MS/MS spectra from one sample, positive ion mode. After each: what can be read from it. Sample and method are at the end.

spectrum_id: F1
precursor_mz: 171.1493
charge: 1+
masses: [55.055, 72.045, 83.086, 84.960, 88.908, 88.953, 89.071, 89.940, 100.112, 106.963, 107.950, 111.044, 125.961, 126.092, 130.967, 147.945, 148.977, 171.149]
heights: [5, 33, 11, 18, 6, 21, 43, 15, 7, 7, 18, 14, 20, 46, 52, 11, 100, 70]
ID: Composition C9H19N2O+; not identified further. A better scan would help confirm this. Some main peaks are unassigned, so the spectrum may be mixed. tR 1.3 min.

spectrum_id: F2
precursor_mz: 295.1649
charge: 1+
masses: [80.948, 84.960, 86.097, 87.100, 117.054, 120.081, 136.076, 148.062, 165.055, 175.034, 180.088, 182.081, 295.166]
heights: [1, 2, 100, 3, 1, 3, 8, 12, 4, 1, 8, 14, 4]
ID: [M+H]+ of C15H22N2O4; a weak lead is H-Leu-Tyr-OH, CC(C)CC(N)C(=O)NC(Cc1ccc(O)cc1)C(=O)O or something close to it. tR 1.2 min.
Chance of each structure for C15H22N2O4 [M+H]+: H-Leu-Tyr-OH, CC(C)CC(N)C(=O)NC(Cc1ccc(O)cc1)C(=O)O, p=64% | Ile-Tyr, CCC(C)C(N)C(=O)NC(Cc1ccc(O)cc1)C(=O)O, p=11% | none of these, p=25%
Peak formulas, by exact mass: m/z 86.097 C5H12N+ | m/z 136.076 C8H10NO+ (C7H13NO3 lost) | m/z 182.081 C9H12NO3+ (C6H11NO lost) | m/z 295.166 C15H23N2O4+ (precursor)

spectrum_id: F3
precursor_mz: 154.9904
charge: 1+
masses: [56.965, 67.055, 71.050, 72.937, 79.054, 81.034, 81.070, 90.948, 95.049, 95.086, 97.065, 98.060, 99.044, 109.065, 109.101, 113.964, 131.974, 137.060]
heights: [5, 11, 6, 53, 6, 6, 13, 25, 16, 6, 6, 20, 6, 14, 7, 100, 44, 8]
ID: Reads as inorganic or metal-containing ion. tR 1.3 min.

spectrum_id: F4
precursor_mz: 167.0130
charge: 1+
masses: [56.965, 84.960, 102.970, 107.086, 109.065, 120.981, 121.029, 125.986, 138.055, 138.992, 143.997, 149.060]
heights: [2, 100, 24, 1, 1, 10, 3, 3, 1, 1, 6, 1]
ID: Reads as inorganic or metal-containing ion. tR 1.3 min.

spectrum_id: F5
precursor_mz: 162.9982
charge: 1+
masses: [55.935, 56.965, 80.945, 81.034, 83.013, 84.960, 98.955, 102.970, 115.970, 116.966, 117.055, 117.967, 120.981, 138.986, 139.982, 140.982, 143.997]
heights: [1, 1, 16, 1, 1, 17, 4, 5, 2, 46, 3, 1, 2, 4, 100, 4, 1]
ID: Reads as inorganic or metal-containing ion. tR 1.3 min.

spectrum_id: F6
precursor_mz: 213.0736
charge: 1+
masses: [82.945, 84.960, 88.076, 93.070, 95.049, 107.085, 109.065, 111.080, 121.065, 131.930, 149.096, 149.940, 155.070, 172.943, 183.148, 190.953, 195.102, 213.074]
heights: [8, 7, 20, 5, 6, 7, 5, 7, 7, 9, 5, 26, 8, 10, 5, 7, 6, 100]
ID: Tentative composition C8H14NaO5+. The call may need more than this one scan. tR 1.3 min.

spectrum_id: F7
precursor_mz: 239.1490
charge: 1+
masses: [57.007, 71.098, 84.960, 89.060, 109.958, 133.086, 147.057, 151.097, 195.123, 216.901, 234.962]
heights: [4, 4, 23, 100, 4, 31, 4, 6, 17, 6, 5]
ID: [M+H]+ of C10H22O6; probably pentaethylene glycol, OCCOCCOCCOCCOCCO or a near isomer. tR 1.2 min.
Chance of each structure for C10H22O6 [M+H]+: pentaethylene glycol, OCCOCCOCCOCCOCCO, p=43% | none of these, p=57%
Peak formulas, by exact mass: m/z 89.060 C4H9O2+ (C6H14O4 lost) | m/z 133.086 C6H13O3+ (C4H10O3 lost) | m/z 151.097 C6H15O4+ (C4H8O2 lost) | m/z 195.123 C8H19O5+ (C2H4O lost)

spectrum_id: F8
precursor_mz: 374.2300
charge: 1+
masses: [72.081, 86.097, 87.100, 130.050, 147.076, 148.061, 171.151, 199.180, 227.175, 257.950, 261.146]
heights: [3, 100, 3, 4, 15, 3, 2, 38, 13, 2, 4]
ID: [M+H]+ of C17H31N3O6; a weak lead is Ile-Ile-Glu, CCC(C)C(N)C(=O)NC(C(=O)NC(CCC(=O)O)C(=O)O)C(C)CC or something close to it. tR 1.2 min.
Chance of each structure for C17H31N3O6 [M+H]+: Ile-Ile-Glu, CCC(C)C(N)C(=O)NC(C(=O)NC(CCC(=O)O)C(=O)O)C(C)CC, p=16% | Leu-Leu-Glu, CC(C)CC(N)C(=O)NC(CC(C)C)C(=O)NC(CCC(=O)O)C(=O)O, p=10% | Ile-Leu-Glu, CCC(C)C(N)C(=O)NC(CC(C)C)C(=O)NC(CCC(=O)O)C(=O)O, p=7% | Leu-Ile-Glu, CCC(C)C(NC(=O)C(N)CC(C)C)C(=O)NC(CCC(=O)O)C(=O)O, p=5% | none of these, p=62%
Peak formulas, by exact mass: m/z 86.097 C5H12N+ | m/z 147.076 C5H11N2O3+ | m/z 199.180 C11H23N2O+ (C6H9NO5 lost) | m/z 227.175 C12H23N2O2+ (C5H9NO4 lost) | m/z 261.146 C11H21N2O5+ (C6H11NO lost)

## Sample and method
Source given for the study: environmental samples
MS platform: Q Exactive
Preparation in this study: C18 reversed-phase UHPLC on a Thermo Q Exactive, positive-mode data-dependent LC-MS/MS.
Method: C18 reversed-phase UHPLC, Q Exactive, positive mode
Data set: EMP 500 Metabolomics
Keywords: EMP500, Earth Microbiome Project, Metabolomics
